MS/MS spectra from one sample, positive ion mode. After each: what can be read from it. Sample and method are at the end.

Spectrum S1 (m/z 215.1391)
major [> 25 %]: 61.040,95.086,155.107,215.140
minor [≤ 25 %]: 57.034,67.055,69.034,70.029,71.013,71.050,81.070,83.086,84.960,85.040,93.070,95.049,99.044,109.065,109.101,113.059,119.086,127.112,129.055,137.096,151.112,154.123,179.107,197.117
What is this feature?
Tentatively Dethiobiotin, CC1NC(=O)NC1CCCCCC(=O)O (C10H18N2O3, [M+H]+). Estimated probability 0.58. Elutes at 2.1 min.
Chance of each structure for C10H18N2O3 [M+H]+: Dethiobiotin, CC1NC(=O)NC1CCCCCC(=O)O: 0.58 | none of these: 0.42
Annotated peaks: 67.055 = C5H7+ | 71.013 = C3H3O2+ | 81.070 = C6H9+ | 85.040 = C3H5N2O+ | 95.086 = C7H11+ | 99.044 = C5H7O2+ | 109.101 = C8H13+ | 137.096 = C9H13O+ | 154.123 = C9H16NO+ | 155.107 = C9H15O2+ | 215.140 = C10H19N2O3+ (precursor)

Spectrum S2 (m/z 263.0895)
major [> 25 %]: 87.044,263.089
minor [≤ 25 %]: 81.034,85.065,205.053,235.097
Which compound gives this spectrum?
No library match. Ranked ion formulas (unconfirmed): C9H20KO6+ 0.11. Fragments with one fitting formula: 87.044 C4H7O2+, 85.065 C5H9O+, 81.034 C5H5O+. Elutes at 1.8 min.

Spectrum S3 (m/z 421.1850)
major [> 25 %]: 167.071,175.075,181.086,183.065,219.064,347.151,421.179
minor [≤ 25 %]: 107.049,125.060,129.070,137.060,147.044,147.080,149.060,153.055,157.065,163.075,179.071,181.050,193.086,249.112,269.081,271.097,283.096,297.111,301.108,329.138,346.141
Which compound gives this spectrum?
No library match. Formula: undetermined. Fragments with one fitting formula: 167.071 C9H11O3+, 153.055 C8H9O3+, 147.080 C10H11O+, 129.070 C10H9+, 125.060 C7H9O2+, 107.049 C7H7O+. Elutes at 2.8 min.

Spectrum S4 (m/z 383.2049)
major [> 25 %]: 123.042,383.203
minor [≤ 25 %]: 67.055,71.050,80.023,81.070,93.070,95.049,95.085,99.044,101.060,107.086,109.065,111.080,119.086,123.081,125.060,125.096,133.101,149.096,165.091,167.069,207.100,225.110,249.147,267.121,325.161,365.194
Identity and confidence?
Ion formula probably C18H32NaO7+. This scan alone may not settle the call. Estimated probability 0.78. Elutes at 3.2 min.
Chance of each structure for C18H32O7 [M+Na]+: Tributyl citrate, CCCCOC(=O)CC(O)(CC(=O)OCCCC)C(=O)OCCCC: 0.40 | none of these: 0.60
Annotated peaks: 67.055 = C5H7+ | 71.050 = C4H7O+ | 81.070 = C6H9+ | 93.070 = C7H9+ | 95.049 = C6H7O+ | 95.085 = C7H11+ | 99.044 = C5H7O2+ | 101.060 = C5H9O2+ | 107.086 = C8H11+ | 109.065 = C7H9O+ | 111.080 = C7H11O+ | 119.086 = C9H11+ | 123.042 = C5H8NaO2+ | 123.081 = C8H11O+ | 125.060 = C7H9O2+ | 125.096 = C8H13O+ | 133.101 = C10H13+ | 149.096 = C10H13O+ | 165.091 = C10H13O2+ | 167.069 = C7H12NaO3+ | 207.100 = C10H16NaO3+ | 225.110 = C10H18NaO4+ | 267.121 = C12H20NaO5+ | 365.194 = C18H30NaO6+ | 383.203 = C18H32NaO7+ (precursor)

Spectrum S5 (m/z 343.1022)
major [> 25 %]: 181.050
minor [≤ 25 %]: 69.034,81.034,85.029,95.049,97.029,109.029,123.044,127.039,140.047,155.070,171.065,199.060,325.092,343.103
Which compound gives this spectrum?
[M+H-H2O]+ of C15H20O10; a weak lead is COc1cc(C(=O)OCC2OC(O)C(O)C(O)C2O)cc(OC)c1O or something close to it. Estimated probability 0.59. Elutes at 2.3 min.
Chance of each structure for C15H20O10 [M+H-H2O]+: COc1cc(C(=O)OCC2OC(O)C(O)C(O)C2O)cc(OC)c1O: 0.59 | Benzoic acid + 1O, 2MeO, O-Hex, COc1cc(C(=O)OC2OC(CO)C(O)C(O)C2O)cc(OC)c1O: 0.05 | none of these: 0.36
Annotated peaks: 69.034 = C4H5O+ | 81.034 = C5H5O+ | 85.029 = C4H5O2+ | 109.029 = C6H5O2+ | 155.070 = C8H11O3+ | 181.050 = C9H9O4+ | 199.060 = C9H11O5+ | 325.092 = C15H17O8+ | 343.103 = C15H19O9+ (precursor)

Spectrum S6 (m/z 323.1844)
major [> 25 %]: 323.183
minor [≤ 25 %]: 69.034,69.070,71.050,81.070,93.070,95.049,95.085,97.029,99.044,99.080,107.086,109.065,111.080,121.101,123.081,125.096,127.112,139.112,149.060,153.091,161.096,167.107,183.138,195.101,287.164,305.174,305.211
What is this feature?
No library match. Formula: undetermined. Losses from the precursor: H2O to 305.174, 2 H2O to 287.164. Fragments with one fitting formula: 167.107 C10H15O2+, 153.091 C9H13O2+, 139.112 C9H15O+, 127.112 C8H15O+, 125.096 C8H13O+, 123.081 C8H11O+, 121.101 C9H13+, 109.065 C7H9O+, 107.086 C8H11+, 99.080 C6H11O+, 99.044 C5H7O2+, 97.029 C5H5O2+, 95.085 C7H11+, 95.049 C6H7O+, 93.070 C7H9+, 81.070 C6H9+, 71.050 C4H7O+, 69.070 C5H9+, 69.034 C4H5O+. Elutes at 4.0 min.

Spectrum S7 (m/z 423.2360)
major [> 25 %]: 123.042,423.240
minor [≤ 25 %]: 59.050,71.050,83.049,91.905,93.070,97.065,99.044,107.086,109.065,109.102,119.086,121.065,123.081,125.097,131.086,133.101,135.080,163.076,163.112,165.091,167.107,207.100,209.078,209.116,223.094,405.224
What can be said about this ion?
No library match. Ranked ion formulas (unconfirmed): C21H36NaO7+ 0.41. Losses from the precursor: H2O to 405.224. Fragments with one fitting formula: 163.112 C11H15O+, 135.080 C9H11O+, 133.101 C10H13+, 131.086 C10H11+, 125.097 C8H13O+, 123.081 C8H11O+, 119.086 C9H11+, 109.102 C8H13+, 109.065 C7H9O+, 107.086 C8H11+, 99.044 C5H7O2+, 97.065 C6H9O+, 93.070 C7H9+, 83.049 C5H7O+, 71.050 C4H7O+, 59.050 C3H7O+. Elutes at 3.7 min.

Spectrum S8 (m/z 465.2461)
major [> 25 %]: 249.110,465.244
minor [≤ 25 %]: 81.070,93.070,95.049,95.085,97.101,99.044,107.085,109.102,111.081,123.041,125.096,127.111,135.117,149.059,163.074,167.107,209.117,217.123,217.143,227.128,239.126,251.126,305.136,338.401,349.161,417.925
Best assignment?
Ion C23H38NaO8+, likely [M+Na]+ of C23H38O8; structure open. Estimated probability 0.81. Elutes at 4.1 min.
Annotated peaks: 81.070 = C6H9+ | 93.070 = C7H9+ | 95.049 = C6H7O+ | 95.085 = C7H11+ | 97.101 = C7H13+ | 99.044 = C5H7O2+ | 107.085 = C8H11+ | 109.102 = C8H13+ | 111.081 = C7H11O+ | 123.041 = C5H8NaO2+ | 125.096 = C8H13O+ | 127.111 = C8H15O+ | 135.117 = C10H15+ | 163.074 = C8H12NaO2+ | 167.107 = C10H15O2+ | 209.117 = C12H17O3+ | 217.123 = C14H17O2+ | 217.143 = C11H21O4+ | 227.128 = C12H19O4+ | 239.126 = C11H20NaO4+ | 249.110 = C12H18NaO4+ | 251.126 = C12H20NaO4+ | 305.136 = C15H22NaO5+ | 465.244 = C23H38NaO8+ (precursor)

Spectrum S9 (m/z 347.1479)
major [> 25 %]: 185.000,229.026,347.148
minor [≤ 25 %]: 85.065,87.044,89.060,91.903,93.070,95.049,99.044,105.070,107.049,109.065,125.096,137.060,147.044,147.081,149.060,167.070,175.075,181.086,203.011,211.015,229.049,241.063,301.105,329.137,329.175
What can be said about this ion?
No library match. Ranked ion formulas (unconfirmed): C14H24ClN4O4+ 0.09. Fragments with one fitting formula: 167.070 C9H11O3+, 137.060 C8H9O2+, 109.065 C7H9O+, 89.060 C4H9O2+, 87.044 C4H7O2+. Elutes at 2.8 min.

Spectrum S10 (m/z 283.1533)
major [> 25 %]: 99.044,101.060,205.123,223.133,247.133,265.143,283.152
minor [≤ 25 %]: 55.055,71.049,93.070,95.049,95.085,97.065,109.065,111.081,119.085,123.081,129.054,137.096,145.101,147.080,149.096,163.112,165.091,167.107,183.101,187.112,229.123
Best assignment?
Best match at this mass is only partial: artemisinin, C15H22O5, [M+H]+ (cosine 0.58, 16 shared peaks). Formula: undetermined. Losses from the precursor: H2O to 265.143, 2 H2O to 247.133, C2H4O2 to 223.133, C6H10O4 to 137.096. Fragments with one fitting formula: 167.107 C10H15O2+, 165.091 C10H13O2+, 163.112 C11H15O+, 149.096 C10H13O+, 145.101 C11H13+, 137.096 C9H13O+, 129.054 C6H9O3+, 123.081 C8H11O+, 119.085 C9H11+, 111.081 C7H11O+, 109.065 C7H9O+, 101.060 C5H9O2+, 99.044 C5H7O2+, 97.065 C6H9O+, 95.085 C7H11+, 95.049 C6H7O+, 93.070 C7H9+, 71.049 C4H7O+, 55.055 C4H7+. Elutes at 3.2 min.

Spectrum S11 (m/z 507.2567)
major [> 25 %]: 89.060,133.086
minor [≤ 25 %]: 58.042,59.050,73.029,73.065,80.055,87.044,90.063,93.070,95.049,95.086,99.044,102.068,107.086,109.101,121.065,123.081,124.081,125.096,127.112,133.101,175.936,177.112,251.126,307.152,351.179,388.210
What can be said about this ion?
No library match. Ranked ion formulas (unconfirmed): C25H40NaO9+ 0.28. Fragments with one fitting formula: 133.101 C10H13+, 133.086 C6H13O3+, 127.112 C8H15O+, 125.096 C8H13O+, 123.081 C8H11O+, 121.065 C8H9O+, 109.101 C8H13+, 107.086 C8H11+, 99.044 C5H7O2+, 95.086 C7H11+, 95.049 C6H7O+, 93.070 C7H9+, 89.060 C4H9O2+, 87.044 C4H7O2+, 73.065 C4H9O+, 73.029 C3H5O2+. Elutes at 3.6 min.

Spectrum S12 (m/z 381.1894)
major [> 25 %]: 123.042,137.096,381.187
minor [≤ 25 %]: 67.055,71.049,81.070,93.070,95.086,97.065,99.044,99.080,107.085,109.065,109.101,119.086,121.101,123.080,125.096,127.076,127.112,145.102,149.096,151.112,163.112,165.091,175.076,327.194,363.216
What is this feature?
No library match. Formula: undetermined. Fragments with one fitting formula: 163.112 C11H15O+, 149.096 C10H13O+, 145.102 C11H13+, 137.096 C9H13O+, 127.112 C8H15O+, 127.076 C7H11O2+, 125.096 C8H13O+, 123.080 C8H11O+, 121.101 C9H13+, 119.086 C9H11+, 109.101 C8H13+, 109.065 C7H9O+, 107.085 C8H11+, 99.080 C6H11O+, 99.044 C5H7O2+, 97.065 C6H9O+, 95.086 C7H11+, 93.070 C7H9+, 81.070 C6H9+, 71.049 C4H7O+, 67.055 C5H7+. Elutes at 4.0 min.

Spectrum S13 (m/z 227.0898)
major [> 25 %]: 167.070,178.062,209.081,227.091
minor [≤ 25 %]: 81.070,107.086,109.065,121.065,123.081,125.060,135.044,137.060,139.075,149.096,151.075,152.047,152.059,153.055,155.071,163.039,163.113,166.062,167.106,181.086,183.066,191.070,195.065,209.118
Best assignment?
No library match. Formula: undetermined. Fragments with one fitting formula: 167.070 C9H11O3+, 125.060 C7H9O2+, 123.081 C8H11O+. Elutes at 1.9 min.

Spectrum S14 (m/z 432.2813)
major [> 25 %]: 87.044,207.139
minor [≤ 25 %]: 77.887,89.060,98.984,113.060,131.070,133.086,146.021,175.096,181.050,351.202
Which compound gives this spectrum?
Likely Nonaethylene glycol, OCCOCCOCCOCCOCCOCCOCCOCCOCCO (C18H38O10, [M+NH4]+). Estimated probability 0.76. Elutes at 2.2 min.
Chance of each structure for C18H38O10 [M+NH4]+: Nonaethylene glycol, OCCOCCOCCOCCOCCOCCOCCOCCOCCO: 0.76 | none of these: 0.24
Annotated peaks: 87.044 = C4H7O2+ | 89.060 = C4H9O2+ (piece *CCOCCO) | 113.060 = C6H9O2+ | 131.070 = C6H11O3+ | 133.086 = C6H13O3+ (piece *CCOCCOCCO) | 175.096 = C8H15O4+ | 181.050 = C9H9O4+ | 207.139 = C13H19O2+ | 351.202 = C16H31O8+

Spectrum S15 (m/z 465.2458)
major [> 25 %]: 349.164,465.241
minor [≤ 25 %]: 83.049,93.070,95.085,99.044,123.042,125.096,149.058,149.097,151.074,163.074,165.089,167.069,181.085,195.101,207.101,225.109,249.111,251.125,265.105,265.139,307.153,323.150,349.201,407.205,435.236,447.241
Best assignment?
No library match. Formula: undetermined. Losses from the precursor: CH2O to 435.236. Fragments with one fitting formula: 125.096 C8H13O+, 99.044 C5H7O2+, 95.085 C7H11+, 93.070 C7H9+, 83.049 C5H7O+. Elutes at 3.5 min.

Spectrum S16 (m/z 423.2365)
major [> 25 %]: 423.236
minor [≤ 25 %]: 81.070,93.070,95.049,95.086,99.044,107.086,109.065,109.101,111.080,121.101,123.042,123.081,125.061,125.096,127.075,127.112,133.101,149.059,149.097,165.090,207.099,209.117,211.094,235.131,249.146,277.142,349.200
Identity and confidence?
Ion C21H36NaO7+, likely [M+Na]+ of C21H36O7; structure open. Estimated probability 0.85. Elutes at 4.1 min.
Annotated peaks: 81.070 = C6H9+ | 93.070 = C7H9+ | 95.049 = C6H7O+ | 95.086 = C7H11+ | 99.044 = C5H7O2+ | 107.086 = C8H11+ | 109.065 = C7H9O+ | 109.101 = C8H13+ | 111.080 = C7H11O+ | 121.101 = C9H13+ | 123.042 = C5H8NaO2+ | 123.081 = C8H11O+ | 125.061 = C7H9O2+ | 125.096 = C8H13O+ | 127.075 = C7H11O2+ | 127.112 = C8H15O+ | 133.101 = C10H13+ | 149.059 = C9H9O2+ | 149.097 = C10H13O+ | 165.090 = C10H13O2+ | 207.099 = C10H16NaO3+ | 209.117 = C12H17O3+ | 211.094 = C9H16NaO4+ | 235.131 = C12H20NaO3+ | 249.146 = C13H22NaO3+ | 277.142 = C14H22NaO4+ | 349.200 = C18H30NaO5+ | 423.236 = C21H36NaO7+ (precursor)

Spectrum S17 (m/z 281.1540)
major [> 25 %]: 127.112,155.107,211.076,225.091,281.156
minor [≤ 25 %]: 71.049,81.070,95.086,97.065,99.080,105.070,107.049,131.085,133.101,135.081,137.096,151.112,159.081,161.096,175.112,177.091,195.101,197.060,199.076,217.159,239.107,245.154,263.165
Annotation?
Ion formula probably C19H21O2+. Estimated probability 0.73. Elutes at 3.5 min.
Chance of each structure for C19H20O2 [M+H]+: 4-O-Methylhonokiol, C=CCc1ccc(O)c(-c2ccc(OC)c(CC=C)c2)c1: 0.33 | none of these: 0.67
Annotated peaks: 71.049 = C4H7O+ | 81.070 = C6H9+ | 95.086 = C7H11+ | 97.065 = C6H9O+ | 99.080 = C6H11O+ | 105.070 = C8H9+ | 107.049 = C7H7O+ | 127.112 = C8H15O+ | 131.085 = C10H11+ | 133.101 = C10H13+ | 135.081 = C9H11O+ | 137.096 = C9H13O+ | 151.112 = C10H15O+ | 155.107 = C9H15O2+ | 159.081 = C11H11O+ | 161.096 = C11H13O+ | 175.112 = C12H15O+ | 177.091 = C11H13O2+ | 197.060 = C13H9O2+ | 199.076 = C13H11O2+ | 211.076 = C14H11O2+ | 225.091 = C15H13O2+ | 239.107 = C16H15O2+ | 281.156 = C19H21O2+ (precursor)

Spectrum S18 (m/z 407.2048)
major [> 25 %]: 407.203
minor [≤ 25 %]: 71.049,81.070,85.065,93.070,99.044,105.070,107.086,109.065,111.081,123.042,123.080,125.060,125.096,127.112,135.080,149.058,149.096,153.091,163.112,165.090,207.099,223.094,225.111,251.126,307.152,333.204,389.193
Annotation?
Ion formula probably C20H32NaO7+. This scan alone may not settle the call. Estimated probability 0.76. Elutes at 3.6 min.
Annotated peaks: 71.049 = C4H7O+ | 81.070 = C6H9+ | 85.065 = C5H9O+ | 93.070 = C7H9+ | 99.044 = C5H7O2+ | 105.070 = C8H9+ | 107.086 = C8H11+ | 109.065 = C7H9O+ | 111.081 = C7H11O+ | 123.042 = C5H8NaO2+ | 123.080 = C8H11O+ | 125.060 = C7H9O2+ | 125.096 = C8H13O+ | 127.112 = C8H15O+ | 135.080 = C9H11O+ | 149.058 = C7H10NaO2+ | 149.096 = C10H13O+ | 153.091 = C9H13O2+ | 163.112 = C11H15O+ | 165.090 = C10H13O2+ | 207.099 = C10H16NaO3+ | 223.094 = C10H16NaO4+ | 225.111 = C10H18NaO4+ | 251.126 = C12H20NaO4+ | 307.152 = C15H24NaO5+ | 333.204 = C18H30NaO4+ | 389.193 = C20H30NaO6+ | 407.203 = C20H32NaO7+ (precursor)

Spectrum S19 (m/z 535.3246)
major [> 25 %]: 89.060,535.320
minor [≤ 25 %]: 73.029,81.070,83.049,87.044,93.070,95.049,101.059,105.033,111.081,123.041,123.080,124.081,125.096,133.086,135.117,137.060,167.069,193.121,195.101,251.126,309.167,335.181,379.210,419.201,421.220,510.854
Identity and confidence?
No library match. Formula: undetermined. Fragments with one fitting formula: 135.117 C10H15+, 133.086 C6H13O3+, 125.096 C8H13O+, 123.080 C8H11O+, 111.081 C7H11O+, 95.049 C6H7O+, 93.070 C7H9+, 89.060 C4H9O2+, 87.044 C4H7O2+, 83.049 C5H7O+, 81.070 C6H9+, 73.029 C3H5O2+. Elutes at 3.8 min.

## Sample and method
Organism: Homo sapiens
Instrument: Q Exactive
Run details: extract: ethanol-water (1:1); time: day 31; clinical group: Staphylococcus aureus device infection; material: skin swab; treatment: bacteriophage therapy with antibiotics; method: C18 reverse phase, positive ESI, Q Exactive
Title: Bacteriophage
